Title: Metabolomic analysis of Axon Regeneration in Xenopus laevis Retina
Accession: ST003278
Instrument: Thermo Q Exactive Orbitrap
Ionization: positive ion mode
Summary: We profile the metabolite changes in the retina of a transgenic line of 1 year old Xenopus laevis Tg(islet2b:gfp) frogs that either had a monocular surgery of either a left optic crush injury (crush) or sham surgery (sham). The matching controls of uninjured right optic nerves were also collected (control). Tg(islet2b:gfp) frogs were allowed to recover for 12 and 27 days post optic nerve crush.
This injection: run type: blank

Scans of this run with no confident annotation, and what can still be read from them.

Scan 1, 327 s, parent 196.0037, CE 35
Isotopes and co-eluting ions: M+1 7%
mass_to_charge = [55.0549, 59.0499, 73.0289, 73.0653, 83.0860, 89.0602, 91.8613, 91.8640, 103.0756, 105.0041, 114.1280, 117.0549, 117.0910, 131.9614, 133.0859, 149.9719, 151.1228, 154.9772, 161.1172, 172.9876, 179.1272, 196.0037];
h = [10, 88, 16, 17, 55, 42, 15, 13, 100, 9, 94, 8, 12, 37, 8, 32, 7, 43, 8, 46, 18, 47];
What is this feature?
No confident formula. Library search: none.

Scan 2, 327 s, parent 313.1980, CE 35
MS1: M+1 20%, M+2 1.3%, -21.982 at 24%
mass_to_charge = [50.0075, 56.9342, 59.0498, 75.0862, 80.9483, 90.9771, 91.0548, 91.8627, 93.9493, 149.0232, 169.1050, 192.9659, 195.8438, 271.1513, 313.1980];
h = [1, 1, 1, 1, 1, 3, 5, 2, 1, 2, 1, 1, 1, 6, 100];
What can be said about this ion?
Composition C15H30NaO5+; not identified further. This ion alone may not settle the call.

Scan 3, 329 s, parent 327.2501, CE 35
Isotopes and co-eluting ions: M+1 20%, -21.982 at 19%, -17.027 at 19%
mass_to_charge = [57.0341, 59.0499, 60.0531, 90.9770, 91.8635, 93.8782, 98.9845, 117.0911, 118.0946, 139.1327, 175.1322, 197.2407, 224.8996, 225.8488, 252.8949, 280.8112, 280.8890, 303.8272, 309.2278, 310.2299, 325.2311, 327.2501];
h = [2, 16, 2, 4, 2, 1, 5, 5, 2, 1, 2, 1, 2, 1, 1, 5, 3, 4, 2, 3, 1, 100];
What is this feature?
Low-mass fragments fit 117.0911 C6H13O2+. No confident formula. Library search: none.
